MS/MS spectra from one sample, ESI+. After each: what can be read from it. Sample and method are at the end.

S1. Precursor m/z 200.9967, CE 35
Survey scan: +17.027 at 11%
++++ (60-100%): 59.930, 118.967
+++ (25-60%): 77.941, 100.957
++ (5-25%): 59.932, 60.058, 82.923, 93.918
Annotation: Reads as inorganic or metal-containing ion. (p = 0.80). Observed at 9.3 min.

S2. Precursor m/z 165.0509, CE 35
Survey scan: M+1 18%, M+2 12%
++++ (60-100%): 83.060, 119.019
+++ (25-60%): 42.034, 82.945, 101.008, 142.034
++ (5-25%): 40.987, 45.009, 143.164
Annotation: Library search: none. No formula scored well. Observed at 9.3 min.

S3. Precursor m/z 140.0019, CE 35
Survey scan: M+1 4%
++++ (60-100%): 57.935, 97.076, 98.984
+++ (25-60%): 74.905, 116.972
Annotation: Reads as inorganic or metal-containing ion. (p = 0.65). Observed at 9.3 min.

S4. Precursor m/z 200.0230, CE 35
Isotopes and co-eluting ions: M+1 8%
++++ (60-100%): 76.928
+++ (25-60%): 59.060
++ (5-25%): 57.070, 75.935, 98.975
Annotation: Reads as inorganic or metal-containing ion. (p = 0.80). Observed at 9.3 min.

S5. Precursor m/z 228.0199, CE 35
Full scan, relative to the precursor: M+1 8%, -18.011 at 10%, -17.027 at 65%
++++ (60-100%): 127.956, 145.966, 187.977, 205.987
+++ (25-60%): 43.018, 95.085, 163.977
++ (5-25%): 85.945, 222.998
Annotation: Reads as inorganic or metal-containing ion. A better scan would help confirm this. (p = 0.78). Observed at 9.3 min.

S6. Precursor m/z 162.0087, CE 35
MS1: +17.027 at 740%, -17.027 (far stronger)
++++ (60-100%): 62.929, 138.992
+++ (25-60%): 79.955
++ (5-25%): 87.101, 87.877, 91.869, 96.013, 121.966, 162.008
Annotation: Reads as inorganic or metal-containing ion. (p = 0.80). Observed at 9.3 min.

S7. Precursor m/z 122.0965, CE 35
++++ (60-100%): 122.096 [C8H12N+ (precursor)]
++ (5-25%): 56.049 [C3H6N+ loss of C5H6], 57.033, 79.054 [C6H7+ loss of C2H5N], 104.070
Annotation: C8H12N+; most likely C8H11N as [M+H]+. No structure assigned. (p = 0.76) The spectrum may be mixed. Observed at 9.3 min.

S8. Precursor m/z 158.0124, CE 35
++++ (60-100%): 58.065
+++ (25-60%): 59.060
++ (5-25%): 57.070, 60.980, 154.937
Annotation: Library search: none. No formula scored well. The spectrum may be mixed. Observed at 9.3 min.

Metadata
Sample origin: Homo sapiens
MS platform: Thermo Orbitrap Fusion Lumos Tribrid
Health: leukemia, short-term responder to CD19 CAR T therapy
Material: CAR-T cells
Treatment: untreated control
Method: HILIC positive mode
Run details: outcome: Short term responders
Title: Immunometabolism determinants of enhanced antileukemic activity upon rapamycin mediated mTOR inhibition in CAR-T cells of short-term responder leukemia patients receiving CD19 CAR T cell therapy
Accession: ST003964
